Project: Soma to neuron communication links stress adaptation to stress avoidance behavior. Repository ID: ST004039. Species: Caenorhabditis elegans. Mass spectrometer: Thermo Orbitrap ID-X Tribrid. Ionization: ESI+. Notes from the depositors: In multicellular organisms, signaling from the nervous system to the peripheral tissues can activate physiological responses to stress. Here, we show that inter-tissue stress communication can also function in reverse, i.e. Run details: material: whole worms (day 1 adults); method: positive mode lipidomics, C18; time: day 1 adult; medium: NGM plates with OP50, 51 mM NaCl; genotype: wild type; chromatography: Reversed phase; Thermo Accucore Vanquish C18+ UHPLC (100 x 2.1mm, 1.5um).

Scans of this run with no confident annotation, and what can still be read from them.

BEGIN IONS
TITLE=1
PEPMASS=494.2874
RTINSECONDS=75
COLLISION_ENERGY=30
81.0699 196 C6H9+
93.0701 181 C7H9+
95.0845 203 C7H11+
108.1336 179
192.8011 160
279.2305 444 C18H31O2+
353.2680 999 C21H37O4+
END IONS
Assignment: Tentative composition C23H45NO8P+. Class: Glycerophospholipids.

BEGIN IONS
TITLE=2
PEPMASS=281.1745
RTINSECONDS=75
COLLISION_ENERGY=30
57.0334 121 C3H5O+
61.0283 61 C2H5O2+
69.0334 206 C4H5O+
81.0334 36
83.0491 125 C5H7O+
85.0283 108 C4H5O2+
91.0389 104 C3H7O3+
99.0438 35
104.9921 33
107.0853 217 C8H11+
111.0439 89 C6H7O2+
113.0598 23
119.0854 67 C9H11+
129.0546 110 C6H9O3+
135.0802 999 C9H11O+
136.0843 21
147.0655 70 C6H11O4+
END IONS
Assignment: Tentative composition C16H25O4+. The spectrum may be mixed.

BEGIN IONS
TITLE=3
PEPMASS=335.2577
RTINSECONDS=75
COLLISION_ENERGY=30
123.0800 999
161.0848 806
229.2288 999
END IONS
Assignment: Tentative composition C21H35O3+. This ion alone may not settle the call.

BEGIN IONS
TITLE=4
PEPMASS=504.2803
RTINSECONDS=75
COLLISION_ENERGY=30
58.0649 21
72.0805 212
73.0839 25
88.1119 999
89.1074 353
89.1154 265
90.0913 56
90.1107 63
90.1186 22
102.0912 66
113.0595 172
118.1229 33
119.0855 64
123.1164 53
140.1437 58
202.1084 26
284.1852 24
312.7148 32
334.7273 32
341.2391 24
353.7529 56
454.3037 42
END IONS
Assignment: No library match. Formula: undetermined. Low-mass fragments fit 123.1164 C9H15+, 119.0855 C9H11+, 113.0595 C6H9O2+, 102.0912 C5H12NO+, 90.0913 C4H12NO+, 89.1074 C4H13N2+, 88.1119 C5H14N+, 72.0805 C4H10N+.

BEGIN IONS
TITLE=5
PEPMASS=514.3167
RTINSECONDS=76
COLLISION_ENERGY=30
81.0697 37
83.0853 34
88.1121 35
100.1119 999 C6H14N+
102.0911 359 C5H12NO+
104.1066 56 C5H14NO+
119.0855 218 C9H11+
123.1167 216 C9H15+
135.0805 34
150.1910 34
184.0730 116 C9H12O4+•
202.1083 123
215.1149 38
216.1234 162 C10H18NO4+
234.1772 42
284.1823 42
334.7273 68
335.2284 45
346.1505 38
360.1658 48
363.2184 36
406.7490 43
END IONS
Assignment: Tentative composition C30H44NO6+. A better scan would help confirm this.

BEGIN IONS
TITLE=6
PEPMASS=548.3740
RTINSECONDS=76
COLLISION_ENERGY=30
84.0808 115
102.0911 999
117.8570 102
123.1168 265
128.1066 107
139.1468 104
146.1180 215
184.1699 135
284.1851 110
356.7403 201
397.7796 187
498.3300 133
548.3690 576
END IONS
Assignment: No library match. Formula candidates: C35H50NO4+ (score 0.29, explains 48%). Low-mass fragments fit 128.1066 C7H14NO+, 123.1168 C9H15+, 102.0911 C5H12NO+, 84.0808 C5H10N+.

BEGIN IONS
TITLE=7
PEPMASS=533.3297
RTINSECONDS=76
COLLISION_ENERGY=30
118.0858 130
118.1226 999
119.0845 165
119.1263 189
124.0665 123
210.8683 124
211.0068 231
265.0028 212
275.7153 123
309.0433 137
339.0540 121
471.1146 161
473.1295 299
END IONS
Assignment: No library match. Formula: undetermined. Low-mass fragments fit 118.1226 C6H16NO+, 118.0858 C5H12NO2+.

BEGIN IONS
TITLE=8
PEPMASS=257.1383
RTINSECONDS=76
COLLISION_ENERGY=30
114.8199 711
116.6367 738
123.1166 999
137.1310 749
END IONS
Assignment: Tentative composition C13H21O5+. A better scan would help confirm this. The spectrum may be mixed.
